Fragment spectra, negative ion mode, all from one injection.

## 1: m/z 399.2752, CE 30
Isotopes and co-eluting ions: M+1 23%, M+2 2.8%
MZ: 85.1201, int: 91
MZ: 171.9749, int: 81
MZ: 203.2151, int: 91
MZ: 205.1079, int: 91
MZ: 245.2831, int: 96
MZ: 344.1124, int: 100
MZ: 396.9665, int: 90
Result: Best ion formula, uncertain: C22H39O6-. Some main peaks are unassigned, so the spectrum may be mixed. It comes off at 4.5 min.

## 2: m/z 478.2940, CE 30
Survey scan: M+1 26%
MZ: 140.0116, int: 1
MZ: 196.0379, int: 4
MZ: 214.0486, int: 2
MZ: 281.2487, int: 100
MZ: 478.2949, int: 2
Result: Tentatively the lipid LPE 18:1 (C23H46NO7P, [M-H]-). Confidence 0.56. It comes off at 4.5 min.
Fragment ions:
- 478.2949 = C23H45NO7P- precursor
- 281.2487 = C18H33O2- (loss of C5H12NO5P)

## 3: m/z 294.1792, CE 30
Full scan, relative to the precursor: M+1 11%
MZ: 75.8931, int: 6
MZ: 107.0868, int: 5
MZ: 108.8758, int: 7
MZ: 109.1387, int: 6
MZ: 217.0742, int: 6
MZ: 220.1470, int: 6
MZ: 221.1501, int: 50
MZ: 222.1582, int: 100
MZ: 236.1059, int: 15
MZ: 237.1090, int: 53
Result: Ion formula C17H25O4-; adduct and structure open. The selected precursor is its M+1 isotope peak. It comes off at 4.5 min.

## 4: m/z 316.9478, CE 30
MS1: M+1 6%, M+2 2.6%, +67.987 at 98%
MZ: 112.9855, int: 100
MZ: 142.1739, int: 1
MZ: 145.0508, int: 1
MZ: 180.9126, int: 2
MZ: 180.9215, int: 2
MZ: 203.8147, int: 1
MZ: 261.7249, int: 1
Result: Likely inorganic or metal-containing ion. Confidence 0.80. It comes off at 4.6 min.

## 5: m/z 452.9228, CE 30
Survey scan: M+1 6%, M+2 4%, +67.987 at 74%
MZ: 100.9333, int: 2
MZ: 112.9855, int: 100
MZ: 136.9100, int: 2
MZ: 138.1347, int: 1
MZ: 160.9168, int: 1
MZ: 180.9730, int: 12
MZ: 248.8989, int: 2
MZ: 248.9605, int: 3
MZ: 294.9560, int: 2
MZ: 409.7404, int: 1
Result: Likely inorganic or metal-containing ion. Confidence 0.80. It comes off at 4.6 min.

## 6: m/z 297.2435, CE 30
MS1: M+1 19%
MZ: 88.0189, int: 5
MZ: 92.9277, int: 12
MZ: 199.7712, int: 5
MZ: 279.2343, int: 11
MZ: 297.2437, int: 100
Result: Ion formula C18H33O3-; adduct and structure open. It comes off at 4.6 min.

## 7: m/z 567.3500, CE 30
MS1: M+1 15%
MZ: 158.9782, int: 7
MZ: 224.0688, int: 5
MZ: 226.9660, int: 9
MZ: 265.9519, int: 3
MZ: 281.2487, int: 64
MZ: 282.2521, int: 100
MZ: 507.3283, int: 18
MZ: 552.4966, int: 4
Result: Ion formula C27H53NO9P-; adduct and structure open. The selected precursor is its M+1 isotope peak. It comes off at 4.5 min.

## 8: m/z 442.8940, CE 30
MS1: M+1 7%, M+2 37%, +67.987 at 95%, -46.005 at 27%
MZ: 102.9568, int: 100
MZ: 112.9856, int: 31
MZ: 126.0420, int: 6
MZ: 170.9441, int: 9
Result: Likely inorganic or metal-containing ion. Confidence 0.80. It comes off at 4.5 min.

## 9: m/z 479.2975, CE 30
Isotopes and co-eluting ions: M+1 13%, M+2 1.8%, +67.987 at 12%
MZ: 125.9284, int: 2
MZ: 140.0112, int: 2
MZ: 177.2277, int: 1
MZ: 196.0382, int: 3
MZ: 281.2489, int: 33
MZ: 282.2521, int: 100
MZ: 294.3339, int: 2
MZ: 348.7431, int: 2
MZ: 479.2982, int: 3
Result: Ion formula C23H45NO7P-; adduct and structure open. The selected precursor is its M+1 isotope peak. It comes off at 4.5 min.

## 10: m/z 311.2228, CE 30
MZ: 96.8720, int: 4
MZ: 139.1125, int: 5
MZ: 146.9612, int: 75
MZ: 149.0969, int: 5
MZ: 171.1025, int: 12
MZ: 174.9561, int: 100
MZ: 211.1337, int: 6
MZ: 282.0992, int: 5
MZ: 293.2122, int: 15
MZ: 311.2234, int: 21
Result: Best ion formula, uncertain: C18H31O4-. Some main peaks are unassigned, so the spectrum may be mixed. The spectrum may be mixed. It comes off at 4.5 min.

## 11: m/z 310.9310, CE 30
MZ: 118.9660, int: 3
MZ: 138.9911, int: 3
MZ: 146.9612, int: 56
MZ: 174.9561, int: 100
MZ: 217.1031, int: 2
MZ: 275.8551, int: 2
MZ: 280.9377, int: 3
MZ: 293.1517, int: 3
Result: Likely inorganic or metal-containing ion. Confidence 0.80. The spectrum may be mixed. It comes off at 4.6 min.

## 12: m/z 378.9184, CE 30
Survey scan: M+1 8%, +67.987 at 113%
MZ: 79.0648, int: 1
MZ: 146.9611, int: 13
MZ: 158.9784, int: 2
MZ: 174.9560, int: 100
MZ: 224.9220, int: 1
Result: Likely inorganic or metal-containing ion. This scan alone may not settle the call. Confidence 0.78. It comes off at 4.5 min.

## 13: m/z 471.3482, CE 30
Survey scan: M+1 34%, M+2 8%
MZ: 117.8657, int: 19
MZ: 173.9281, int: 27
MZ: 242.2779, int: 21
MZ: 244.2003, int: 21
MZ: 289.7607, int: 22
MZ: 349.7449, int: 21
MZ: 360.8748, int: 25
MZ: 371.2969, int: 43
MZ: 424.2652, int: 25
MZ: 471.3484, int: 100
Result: Best ion formula, uncertain: C30H47O4-. Some main peaks are unassigned, so the spectrum may be mixed. It comes off at 4.6 min.

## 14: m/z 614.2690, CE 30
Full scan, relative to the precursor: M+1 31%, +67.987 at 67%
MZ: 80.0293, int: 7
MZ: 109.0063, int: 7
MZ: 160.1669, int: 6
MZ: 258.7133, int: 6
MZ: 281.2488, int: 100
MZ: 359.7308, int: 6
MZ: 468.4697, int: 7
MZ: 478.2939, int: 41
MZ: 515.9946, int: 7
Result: Ranked ion formulas (unconfirmed): C33H39F3N3O3S-, score 0.43. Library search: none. It comes off at 4.5 min.

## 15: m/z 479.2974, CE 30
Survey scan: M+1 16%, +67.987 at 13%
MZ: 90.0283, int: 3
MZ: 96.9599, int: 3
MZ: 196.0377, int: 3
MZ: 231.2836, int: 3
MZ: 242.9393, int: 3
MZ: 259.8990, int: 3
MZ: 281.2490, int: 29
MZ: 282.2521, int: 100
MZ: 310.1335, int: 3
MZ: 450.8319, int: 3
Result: Ion formula C23H45NO7P-; adduct and structure open. The selected precursor is its M+1 isotope peak. It comes off at 4.6 min.

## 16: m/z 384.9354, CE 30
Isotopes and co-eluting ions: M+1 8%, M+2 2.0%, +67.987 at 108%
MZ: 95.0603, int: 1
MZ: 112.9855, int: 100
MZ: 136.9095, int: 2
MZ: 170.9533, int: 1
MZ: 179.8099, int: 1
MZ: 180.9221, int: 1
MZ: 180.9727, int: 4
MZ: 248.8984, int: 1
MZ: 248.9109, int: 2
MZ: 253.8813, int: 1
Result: Probably not a sample metabolite as such: salt cluster ion, C6O6F9Na2-. Confidence 0.94. It comes off at 4.5 min.

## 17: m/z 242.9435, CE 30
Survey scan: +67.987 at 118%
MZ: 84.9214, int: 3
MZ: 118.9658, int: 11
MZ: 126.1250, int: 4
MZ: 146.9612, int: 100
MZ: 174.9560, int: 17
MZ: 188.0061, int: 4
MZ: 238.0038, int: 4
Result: Likely inorganic or metal-containing ion. This scan alone may not settle the call. Confidence 0.78. It comes off at 4.6 min.

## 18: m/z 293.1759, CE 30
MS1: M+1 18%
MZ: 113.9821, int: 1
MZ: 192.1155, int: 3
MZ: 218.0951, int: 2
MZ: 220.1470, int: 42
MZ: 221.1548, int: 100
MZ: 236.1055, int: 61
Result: Ranked ion formulas (unconfirmed): C17H25O4-, score 0.89. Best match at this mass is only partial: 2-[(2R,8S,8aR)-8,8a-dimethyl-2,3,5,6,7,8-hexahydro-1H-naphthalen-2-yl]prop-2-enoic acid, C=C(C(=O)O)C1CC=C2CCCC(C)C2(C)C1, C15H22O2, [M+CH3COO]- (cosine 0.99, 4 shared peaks). It comes off at 4.5 min.

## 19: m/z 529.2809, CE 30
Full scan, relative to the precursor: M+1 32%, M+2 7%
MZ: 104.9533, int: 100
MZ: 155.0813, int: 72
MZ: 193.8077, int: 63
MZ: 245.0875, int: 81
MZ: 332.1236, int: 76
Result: Best ion formula, uncertain: C30H41O8-. This scan alone may not settle the call. Some main peaks are unassigned, so the spectrum may be mixed. It comes off at 4.5 min.

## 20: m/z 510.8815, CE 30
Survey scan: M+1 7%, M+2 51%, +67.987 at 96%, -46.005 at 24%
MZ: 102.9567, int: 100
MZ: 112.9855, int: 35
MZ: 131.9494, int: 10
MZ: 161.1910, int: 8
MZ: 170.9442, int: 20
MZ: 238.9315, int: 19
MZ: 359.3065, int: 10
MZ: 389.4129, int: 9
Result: Likely inorganic or metal-containing ion. Confidence 0.80. It comes off at 4.6 min.

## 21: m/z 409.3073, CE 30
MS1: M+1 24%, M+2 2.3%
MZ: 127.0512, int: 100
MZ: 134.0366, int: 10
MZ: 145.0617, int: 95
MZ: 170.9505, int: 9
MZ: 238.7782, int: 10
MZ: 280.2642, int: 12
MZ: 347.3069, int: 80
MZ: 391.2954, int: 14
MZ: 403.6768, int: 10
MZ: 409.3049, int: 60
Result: Tentatively the lipid FA 18:1 amide of glutamine (C23H42N2O4, [M-H]-). Confidence 0.59. It comes off at 4.6 min.
Fragment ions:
- 409.3049 = C23H41N2O4- precursor
- 391.2954 = C23H39N2O3- (loss of H2O)
- 347.3069 = C22H39N2O- (loss of CH2O3)
- 280.2642 = C18H34NO- (loss of C5H7NO3)
- 145.0617 = C5H9N2O3-
- 127.0512 = C5H7N2O2-

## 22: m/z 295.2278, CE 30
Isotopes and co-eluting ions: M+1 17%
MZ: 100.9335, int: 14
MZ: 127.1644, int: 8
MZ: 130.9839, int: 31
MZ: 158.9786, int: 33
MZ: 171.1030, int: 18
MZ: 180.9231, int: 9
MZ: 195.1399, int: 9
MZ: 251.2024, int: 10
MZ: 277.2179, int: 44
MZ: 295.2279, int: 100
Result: Ion formula C18H31O3-; adduct and structure open. It comes off at 4.6 min.

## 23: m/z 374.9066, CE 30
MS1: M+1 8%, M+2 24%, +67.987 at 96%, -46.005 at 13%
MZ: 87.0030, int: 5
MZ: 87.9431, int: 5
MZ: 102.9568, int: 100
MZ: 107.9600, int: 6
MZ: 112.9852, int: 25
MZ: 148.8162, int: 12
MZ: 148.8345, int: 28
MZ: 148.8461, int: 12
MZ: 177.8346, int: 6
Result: Likely inorganic or metal-containing ion. Confidence 0.80. It comes off at 4.5 min.

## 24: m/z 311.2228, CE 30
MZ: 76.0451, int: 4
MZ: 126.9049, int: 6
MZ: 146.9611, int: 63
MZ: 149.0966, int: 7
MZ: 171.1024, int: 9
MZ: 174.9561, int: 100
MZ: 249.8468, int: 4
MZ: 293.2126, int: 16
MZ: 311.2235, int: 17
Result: Best ion formula, uncertain: C18H31O4-. Some main peaks are unassigned, so the spectrum may be mixed. The spectrum may be mixed. It comes off at 4.6 min.

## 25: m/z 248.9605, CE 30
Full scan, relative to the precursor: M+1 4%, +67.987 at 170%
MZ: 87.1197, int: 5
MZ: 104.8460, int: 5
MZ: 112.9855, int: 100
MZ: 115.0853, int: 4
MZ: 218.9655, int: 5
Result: Likely inorganic or metal-containing ion. Confidence 0.65. It comes off at 4.6 min.

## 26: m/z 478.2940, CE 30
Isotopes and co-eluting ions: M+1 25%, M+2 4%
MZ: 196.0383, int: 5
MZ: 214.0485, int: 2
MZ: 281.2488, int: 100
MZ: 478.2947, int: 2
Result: Tentatively the lipid LPE 18:1 (C23H46NO7P, [M-H]-). Confidence 0.56. It comes off at 4.6 min.
Fragment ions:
- 478.2947 = C23H45NO7P- precursor
- 281.2488 = C18H33O2- (loss of C5H12NO5P)
- 196.0383 = C5H11NO5P-

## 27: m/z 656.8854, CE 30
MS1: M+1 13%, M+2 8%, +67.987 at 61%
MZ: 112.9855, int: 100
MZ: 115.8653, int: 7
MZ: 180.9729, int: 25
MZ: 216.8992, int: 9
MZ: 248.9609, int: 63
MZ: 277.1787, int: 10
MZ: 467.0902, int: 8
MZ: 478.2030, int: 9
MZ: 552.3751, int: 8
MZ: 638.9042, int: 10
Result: Likely inorganic or metal-containing ion. Confidence 0.80. It comes off at 4.5 min.

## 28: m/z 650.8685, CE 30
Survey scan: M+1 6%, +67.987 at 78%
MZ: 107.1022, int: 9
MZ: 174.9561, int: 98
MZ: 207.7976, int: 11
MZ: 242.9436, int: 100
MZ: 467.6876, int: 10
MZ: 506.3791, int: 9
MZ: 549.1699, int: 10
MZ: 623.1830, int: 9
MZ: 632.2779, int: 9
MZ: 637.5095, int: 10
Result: Likely inorganic or metal-containing ion. Confidence 0.65. It comes off at 4.5 min.

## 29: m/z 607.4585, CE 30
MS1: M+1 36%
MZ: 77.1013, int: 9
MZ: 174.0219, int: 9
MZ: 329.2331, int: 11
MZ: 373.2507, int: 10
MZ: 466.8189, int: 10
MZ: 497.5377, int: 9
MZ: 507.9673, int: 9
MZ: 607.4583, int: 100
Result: Best ion formula, uncertain: C36H63O7-. This scan alone may not settle the call. It comes off at 4.5 min.

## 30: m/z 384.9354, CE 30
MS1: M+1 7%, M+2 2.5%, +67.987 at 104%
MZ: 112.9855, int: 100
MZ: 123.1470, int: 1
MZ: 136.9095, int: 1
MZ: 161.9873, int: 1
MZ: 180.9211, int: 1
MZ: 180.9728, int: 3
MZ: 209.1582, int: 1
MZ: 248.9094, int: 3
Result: Probably not a sample metabolite as such: salt cluster ion, C6O6F9Na2-. Confidence 0.94. It comes off at 4.6 min.

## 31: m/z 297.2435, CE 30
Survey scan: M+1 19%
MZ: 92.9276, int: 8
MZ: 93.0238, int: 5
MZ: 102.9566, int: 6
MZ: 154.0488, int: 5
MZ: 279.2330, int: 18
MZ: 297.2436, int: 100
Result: Ion formula C18H33O3-; adduct and structure open. It comes off at 4.5 min.

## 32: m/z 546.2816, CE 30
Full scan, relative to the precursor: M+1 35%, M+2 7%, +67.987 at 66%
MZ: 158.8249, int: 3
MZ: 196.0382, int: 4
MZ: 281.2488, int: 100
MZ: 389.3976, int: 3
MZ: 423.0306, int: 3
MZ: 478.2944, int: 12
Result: Probably LPE 18:1, C23H46NO7P, as [M-H+HCOONa]-. Another ion of the same compound would help confirm this. Confidence 0.85. It comes off at 4.5 min.
Fragment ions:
- 281.2488 = C18H33O2-

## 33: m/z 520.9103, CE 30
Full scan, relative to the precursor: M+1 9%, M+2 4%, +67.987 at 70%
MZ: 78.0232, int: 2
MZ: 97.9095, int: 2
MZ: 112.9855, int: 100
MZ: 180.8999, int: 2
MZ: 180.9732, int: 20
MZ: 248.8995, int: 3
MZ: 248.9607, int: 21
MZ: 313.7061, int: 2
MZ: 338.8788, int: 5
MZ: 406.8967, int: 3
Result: Likely inorganic or metal-containing ion. Confidence 0.80. It comes off at 4.5 min.

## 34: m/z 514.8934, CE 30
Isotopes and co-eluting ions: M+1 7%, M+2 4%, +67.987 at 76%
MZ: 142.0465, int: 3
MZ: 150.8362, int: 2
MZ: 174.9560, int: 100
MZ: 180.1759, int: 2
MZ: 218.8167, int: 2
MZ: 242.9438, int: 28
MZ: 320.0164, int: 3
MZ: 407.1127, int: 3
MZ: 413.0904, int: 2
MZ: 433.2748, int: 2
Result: Likely inorganic or metal-containing ion. This scan alone may not settle the call. Confidence 0.78. It comes off at 4.6 min.

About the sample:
Organism: Helicoverpa armigera
MS platform: Thermo Fusion Tribrid Orbitrap
Medium: artificial diet
Method: negative mode
Material: whole larvae
Treatment: artificial diet with rCanPI-7 protease inhibitor
Time: late response (48 h)
Sample metadata: sample source: Late
Title: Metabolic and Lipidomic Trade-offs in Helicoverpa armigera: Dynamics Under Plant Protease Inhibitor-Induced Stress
